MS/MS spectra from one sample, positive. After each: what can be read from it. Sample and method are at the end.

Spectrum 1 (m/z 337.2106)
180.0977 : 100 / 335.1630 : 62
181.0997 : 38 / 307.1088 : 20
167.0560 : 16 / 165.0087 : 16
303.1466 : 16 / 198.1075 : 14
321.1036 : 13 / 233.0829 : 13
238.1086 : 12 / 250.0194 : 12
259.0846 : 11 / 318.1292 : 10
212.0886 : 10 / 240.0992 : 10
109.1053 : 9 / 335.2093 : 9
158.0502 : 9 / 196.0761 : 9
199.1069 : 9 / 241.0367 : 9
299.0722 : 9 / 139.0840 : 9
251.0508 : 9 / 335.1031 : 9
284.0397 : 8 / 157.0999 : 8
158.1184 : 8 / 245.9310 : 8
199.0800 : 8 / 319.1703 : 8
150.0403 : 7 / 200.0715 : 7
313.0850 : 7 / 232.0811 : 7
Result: Ion formula probably C16H30N2NaO4+. This scan alone may not settle the call. tR 2.3 min.

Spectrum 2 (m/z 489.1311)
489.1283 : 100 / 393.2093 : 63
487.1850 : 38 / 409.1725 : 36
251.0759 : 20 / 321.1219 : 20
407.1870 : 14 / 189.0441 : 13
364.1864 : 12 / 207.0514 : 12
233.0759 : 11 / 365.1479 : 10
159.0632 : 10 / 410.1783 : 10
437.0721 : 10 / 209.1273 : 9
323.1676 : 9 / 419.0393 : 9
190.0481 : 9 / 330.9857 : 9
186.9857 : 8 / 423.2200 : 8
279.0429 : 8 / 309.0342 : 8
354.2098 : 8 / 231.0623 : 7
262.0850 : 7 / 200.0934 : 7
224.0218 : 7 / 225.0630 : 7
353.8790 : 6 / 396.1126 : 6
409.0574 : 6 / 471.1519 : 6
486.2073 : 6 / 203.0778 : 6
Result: Precursor loses SO3 to 409.1725. Formula: undetermined. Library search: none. tR 2.3 min.

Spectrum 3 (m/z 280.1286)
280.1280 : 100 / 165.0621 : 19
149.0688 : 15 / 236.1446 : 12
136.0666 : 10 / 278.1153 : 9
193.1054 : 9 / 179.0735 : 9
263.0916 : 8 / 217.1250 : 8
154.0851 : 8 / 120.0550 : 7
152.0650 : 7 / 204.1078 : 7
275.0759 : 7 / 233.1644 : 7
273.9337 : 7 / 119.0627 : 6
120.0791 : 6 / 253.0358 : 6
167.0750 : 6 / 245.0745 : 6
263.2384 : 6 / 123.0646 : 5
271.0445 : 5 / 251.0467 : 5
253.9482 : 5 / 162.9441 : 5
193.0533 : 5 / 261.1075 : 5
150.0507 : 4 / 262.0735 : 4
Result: Composition C13H18N3O4+; not identified further. This scan alone may not settle the call. tR 2.3 min.

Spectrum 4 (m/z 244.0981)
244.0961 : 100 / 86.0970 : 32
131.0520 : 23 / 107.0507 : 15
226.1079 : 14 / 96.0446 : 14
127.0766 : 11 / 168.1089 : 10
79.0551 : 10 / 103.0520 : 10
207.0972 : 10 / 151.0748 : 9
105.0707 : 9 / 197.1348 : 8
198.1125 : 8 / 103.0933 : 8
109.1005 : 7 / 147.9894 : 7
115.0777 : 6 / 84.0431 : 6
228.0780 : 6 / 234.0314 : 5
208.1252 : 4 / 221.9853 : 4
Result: Ion formula probably C14H14NO3+. This scan alone may not settle the call. tR 2.3 min.

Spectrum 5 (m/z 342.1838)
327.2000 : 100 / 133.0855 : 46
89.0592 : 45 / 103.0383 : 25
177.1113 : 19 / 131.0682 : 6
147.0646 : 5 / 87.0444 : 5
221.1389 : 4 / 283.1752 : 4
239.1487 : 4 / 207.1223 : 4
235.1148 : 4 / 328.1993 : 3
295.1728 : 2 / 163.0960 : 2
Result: Reads as magnesium adduct ion (MgC18H28N3S+). Estimated probability 0.64. tR 2.4 min.

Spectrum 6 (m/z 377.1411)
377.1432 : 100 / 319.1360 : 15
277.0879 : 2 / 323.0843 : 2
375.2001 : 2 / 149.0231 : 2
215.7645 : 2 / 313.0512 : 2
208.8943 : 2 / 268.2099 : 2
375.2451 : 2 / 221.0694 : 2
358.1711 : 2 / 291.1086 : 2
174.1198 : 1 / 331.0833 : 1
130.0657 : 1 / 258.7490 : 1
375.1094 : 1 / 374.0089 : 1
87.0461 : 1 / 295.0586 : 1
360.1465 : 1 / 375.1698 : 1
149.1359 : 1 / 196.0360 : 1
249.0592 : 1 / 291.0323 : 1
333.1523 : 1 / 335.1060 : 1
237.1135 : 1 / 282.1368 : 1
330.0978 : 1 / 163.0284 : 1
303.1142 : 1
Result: Ion formula probably C14H26NaO10+. This scan alone may not settle the call. tR 2.4 min.

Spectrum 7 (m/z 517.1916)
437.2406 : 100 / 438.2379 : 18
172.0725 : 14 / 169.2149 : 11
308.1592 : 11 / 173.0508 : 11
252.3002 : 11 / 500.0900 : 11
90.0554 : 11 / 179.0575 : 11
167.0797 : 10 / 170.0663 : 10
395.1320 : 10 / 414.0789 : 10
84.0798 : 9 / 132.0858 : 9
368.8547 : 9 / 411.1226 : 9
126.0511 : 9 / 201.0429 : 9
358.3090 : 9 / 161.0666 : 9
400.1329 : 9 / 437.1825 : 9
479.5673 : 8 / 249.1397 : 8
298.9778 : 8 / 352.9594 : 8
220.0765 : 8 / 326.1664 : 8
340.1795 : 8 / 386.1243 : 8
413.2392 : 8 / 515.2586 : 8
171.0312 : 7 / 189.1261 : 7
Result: Ion formula probably C18H38NaO13S+. This ion alone may not settle the call. Some main peaks are unassigned, so the spectrum may be mixed. tR 2.4 min.

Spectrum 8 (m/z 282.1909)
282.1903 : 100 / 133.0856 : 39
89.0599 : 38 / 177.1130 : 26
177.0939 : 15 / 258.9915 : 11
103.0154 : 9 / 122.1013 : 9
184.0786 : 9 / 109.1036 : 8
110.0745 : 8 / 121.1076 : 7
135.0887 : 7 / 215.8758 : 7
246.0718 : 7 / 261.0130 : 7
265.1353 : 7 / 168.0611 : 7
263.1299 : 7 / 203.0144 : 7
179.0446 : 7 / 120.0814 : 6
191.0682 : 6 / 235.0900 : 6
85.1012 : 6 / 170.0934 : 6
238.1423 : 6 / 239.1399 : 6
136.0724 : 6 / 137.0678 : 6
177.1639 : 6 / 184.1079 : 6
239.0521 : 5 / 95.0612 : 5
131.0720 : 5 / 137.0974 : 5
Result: Ion formula probably C12H28NO6+. tR 2.4 min.

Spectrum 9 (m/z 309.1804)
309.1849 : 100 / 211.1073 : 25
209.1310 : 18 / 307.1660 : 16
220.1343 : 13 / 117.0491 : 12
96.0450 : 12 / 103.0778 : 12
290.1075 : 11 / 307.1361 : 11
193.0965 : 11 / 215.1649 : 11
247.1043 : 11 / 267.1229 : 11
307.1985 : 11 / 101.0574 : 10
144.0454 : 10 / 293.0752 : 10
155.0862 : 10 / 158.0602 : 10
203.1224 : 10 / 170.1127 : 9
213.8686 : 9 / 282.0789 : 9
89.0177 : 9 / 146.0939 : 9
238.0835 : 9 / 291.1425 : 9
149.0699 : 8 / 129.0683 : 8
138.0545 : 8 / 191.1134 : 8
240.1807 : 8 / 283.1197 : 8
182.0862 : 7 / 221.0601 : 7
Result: Small ions: 96.0450 C5H6NO+. Ranked ion formulas (unconfirmed): C16H25N2O4+ (37% of fragment height). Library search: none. tR 2.4 min.

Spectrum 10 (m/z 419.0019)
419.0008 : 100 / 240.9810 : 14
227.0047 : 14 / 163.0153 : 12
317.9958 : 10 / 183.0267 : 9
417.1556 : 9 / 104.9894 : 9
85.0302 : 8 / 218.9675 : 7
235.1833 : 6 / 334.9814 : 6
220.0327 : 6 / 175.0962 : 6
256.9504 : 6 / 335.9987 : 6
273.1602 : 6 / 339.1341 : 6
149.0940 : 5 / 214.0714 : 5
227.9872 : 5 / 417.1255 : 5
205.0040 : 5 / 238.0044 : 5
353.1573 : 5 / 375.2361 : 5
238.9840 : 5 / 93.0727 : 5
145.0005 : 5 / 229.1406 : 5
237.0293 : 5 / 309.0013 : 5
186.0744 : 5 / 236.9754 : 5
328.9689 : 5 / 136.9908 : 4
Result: Ion formula probably C12H19Cl3NaO8+. This scan alone may not settle the call. tR 2.4 min.

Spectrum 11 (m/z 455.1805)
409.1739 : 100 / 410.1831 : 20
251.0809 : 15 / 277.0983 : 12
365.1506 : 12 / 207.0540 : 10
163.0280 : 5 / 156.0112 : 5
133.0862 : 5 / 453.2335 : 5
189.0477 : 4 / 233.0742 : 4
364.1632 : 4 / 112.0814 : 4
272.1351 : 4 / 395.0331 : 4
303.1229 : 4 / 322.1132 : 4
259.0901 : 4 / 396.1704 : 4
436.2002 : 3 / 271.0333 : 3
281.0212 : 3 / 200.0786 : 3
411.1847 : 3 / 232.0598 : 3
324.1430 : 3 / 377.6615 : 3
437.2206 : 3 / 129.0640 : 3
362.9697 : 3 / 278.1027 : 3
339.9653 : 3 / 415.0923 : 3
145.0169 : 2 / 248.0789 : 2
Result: Reads as metal adduct ion. Estimated probability 0.56. tR 2.5 min.

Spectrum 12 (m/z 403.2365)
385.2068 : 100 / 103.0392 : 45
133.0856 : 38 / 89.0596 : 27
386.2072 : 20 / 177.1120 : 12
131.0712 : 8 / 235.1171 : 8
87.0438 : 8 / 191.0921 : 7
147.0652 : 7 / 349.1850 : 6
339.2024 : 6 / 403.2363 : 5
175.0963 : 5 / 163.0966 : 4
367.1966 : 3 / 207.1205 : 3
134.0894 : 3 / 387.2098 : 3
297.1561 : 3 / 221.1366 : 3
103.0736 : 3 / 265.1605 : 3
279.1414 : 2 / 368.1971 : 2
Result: Reads as magnesium adduct ion (MgC14H36N4O6Na+). Estimated probability 0.73. tR 2.5 min.

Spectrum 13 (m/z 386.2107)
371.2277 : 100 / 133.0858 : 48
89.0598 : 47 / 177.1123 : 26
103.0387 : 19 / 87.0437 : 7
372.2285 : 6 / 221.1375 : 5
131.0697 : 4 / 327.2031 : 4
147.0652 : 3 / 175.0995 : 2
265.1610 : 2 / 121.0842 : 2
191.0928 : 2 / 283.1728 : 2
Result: Reads as magnesium adduct ion (MgC13H34N2O9+). Estimated probability 0.74. tR 2.5 min.

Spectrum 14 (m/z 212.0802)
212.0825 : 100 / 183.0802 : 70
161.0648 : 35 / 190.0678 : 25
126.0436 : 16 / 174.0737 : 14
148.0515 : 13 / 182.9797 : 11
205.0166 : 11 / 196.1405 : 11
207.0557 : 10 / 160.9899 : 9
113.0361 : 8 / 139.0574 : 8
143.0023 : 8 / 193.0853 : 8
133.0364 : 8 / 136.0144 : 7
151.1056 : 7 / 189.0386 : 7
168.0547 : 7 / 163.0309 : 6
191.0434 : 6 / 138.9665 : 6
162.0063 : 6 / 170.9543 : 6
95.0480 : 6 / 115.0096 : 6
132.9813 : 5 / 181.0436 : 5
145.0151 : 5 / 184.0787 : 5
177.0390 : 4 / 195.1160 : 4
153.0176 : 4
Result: Ion formula probably C12H10N3O+. This scan alone may not settle the call. tR 2.5 min.

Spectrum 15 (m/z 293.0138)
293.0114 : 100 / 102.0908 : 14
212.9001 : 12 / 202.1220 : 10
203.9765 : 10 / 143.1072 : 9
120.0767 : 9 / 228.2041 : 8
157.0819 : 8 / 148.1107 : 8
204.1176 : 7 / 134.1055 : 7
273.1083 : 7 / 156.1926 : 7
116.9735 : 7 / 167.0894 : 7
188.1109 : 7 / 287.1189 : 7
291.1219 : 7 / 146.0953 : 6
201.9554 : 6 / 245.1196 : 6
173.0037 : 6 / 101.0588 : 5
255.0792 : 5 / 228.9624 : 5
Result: Ion formula probably C9H10N4NaO2S2+. This scan alone may not settle the call. tR 2.5 min.

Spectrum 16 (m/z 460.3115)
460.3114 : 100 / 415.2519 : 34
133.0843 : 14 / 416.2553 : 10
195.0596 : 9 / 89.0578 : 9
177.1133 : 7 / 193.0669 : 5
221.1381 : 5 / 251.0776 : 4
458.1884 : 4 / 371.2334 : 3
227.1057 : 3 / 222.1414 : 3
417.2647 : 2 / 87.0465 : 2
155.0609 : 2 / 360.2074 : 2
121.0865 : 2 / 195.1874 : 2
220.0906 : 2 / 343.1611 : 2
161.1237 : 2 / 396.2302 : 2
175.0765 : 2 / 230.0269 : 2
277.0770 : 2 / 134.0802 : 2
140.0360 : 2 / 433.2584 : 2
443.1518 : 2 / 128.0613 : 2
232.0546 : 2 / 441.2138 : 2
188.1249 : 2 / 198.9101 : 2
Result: Precursor loses C2H7N to 415.2519. Small ions: 134.0802 C5H12NO3+, 121.0865 C5H13O3+. Formula: undetermined. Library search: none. tR 2.6 min.

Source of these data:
Source: Homo sapiens
Instrument: maXis impact HD
Method: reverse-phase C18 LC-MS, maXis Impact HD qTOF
Material: stool (fecal swab)
Extract: 90% ethanol-water
Title: American Gut Phase 1 - Metabolomics
Tags: human, stool, fecal, metabolome
